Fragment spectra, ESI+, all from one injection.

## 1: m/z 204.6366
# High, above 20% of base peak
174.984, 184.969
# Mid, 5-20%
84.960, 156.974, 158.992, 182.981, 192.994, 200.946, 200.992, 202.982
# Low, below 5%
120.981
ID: Likely inorganic or metal-containing ion. It comes off at 1.5 min.

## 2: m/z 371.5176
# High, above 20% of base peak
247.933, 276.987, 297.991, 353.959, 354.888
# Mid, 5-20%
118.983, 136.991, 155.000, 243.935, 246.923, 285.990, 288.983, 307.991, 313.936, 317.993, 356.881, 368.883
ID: Likely inorganic or metal-containing ion. This scan alone may not settle the call. It comes off at 2.4 min.

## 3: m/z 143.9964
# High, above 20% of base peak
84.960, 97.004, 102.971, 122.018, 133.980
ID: Likely inorganic or metal-containing ion. This scan alone may not settle the call. It comes off at 1.6 min.

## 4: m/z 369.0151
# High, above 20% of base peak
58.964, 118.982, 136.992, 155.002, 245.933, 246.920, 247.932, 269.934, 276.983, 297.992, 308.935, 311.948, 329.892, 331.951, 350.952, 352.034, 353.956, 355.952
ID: Likely inorganic or metal-containing ion. This scan alone may not settle the call. It comes off at 4.9 min.

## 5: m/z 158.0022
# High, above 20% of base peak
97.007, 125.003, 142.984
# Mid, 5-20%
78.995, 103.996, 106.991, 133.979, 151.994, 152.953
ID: Likely inorganic or metal-containing ion. It comes off at 4.5 min.

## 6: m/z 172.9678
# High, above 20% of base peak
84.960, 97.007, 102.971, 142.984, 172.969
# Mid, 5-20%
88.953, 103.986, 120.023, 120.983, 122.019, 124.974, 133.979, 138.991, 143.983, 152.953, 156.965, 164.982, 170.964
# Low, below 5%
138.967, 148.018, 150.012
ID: Likely inorganic or metal-containing ion. It comes off at 1.8 min.

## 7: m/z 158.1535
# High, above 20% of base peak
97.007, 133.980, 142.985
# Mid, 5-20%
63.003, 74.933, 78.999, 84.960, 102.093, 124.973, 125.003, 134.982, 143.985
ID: Best ion formula, uncertain: C9H20NO+. This spectrum alone may not be enough to confirm it. Much of the strong signal is not assigned to this ion. It comes off at 4.6 min.

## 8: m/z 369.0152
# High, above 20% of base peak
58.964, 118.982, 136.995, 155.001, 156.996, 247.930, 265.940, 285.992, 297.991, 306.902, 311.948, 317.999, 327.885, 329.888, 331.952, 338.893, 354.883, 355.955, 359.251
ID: Likely inorganic or metal-containing ion. It comes off at 1.7 min.

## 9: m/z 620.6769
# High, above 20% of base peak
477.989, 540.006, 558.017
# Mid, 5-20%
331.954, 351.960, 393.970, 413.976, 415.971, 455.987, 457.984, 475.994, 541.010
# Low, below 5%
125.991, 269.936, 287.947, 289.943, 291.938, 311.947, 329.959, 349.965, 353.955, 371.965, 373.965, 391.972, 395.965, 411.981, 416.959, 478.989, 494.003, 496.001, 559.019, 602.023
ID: Likely inorganic or metal-containing ion. It comes off at 4.3 min.

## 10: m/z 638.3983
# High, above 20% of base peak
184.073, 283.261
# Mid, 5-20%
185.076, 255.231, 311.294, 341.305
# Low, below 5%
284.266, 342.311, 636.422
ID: A weak lead: PC 23:1;O2, C31H60NO10P, [M+H]+. It comes off at 7.3 min.
Peaks:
  m/z 341.305 C21H41O3+
  m/z 311.294 C20H39O2+
  m/z 283.261 C18H35O2+
  m/z 255.231 C16H31O2+
  m/z 184.073 C5H15NO4P+

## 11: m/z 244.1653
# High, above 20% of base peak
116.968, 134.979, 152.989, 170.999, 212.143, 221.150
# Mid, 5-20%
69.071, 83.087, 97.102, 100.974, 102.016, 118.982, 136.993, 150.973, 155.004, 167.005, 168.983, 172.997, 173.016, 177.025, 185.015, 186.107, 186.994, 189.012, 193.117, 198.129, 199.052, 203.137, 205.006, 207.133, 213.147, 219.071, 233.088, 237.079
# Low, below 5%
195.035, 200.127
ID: Formula: undetermined. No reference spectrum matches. It comes off at 7.3 min.

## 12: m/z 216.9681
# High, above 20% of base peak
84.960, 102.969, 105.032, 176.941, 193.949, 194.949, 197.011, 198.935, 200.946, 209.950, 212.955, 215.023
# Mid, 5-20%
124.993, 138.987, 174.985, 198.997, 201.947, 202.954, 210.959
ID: Likely inorganic or metal-containing ion. It comes off at 2.4 min.

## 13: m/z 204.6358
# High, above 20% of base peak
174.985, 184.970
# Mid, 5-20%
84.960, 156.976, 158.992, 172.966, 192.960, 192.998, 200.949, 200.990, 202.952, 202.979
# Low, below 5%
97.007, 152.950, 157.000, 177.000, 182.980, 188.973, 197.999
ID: Likely inorganic or metal-containing ion. It comes off at 2.0 min.

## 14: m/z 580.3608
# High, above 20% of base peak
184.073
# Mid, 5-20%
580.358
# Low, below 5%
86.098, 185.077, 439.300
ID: Ion C28H55NO9P+, likely [M+H]+ of C28H54NO9P; structure open. Likely class: Glycerophospholipids. It comes off at 6.7 min.
Peaks:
  m/z 580.358 C28H55NO9P+ (precursor)
  m/z 184.073 C5H15NO4P+

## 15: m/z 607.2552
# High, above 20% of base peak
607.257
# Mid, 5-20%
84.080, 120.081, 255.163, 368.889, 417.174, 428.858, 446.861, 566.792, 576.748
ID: Best ion formula, uncertain: C30H38F3N4O4S+. This scan alone may not settle the call. It comes off at 3.7 min.

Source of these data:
Species: Mus musculus
Instrument: impact
Preparation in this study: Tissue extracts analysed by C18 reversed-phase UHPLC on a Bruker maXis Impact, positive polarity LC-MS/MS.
Sample: treatment: GBS colonization; method: C18 RP-UHPLC positive maXis Impact; material: vagina
Repository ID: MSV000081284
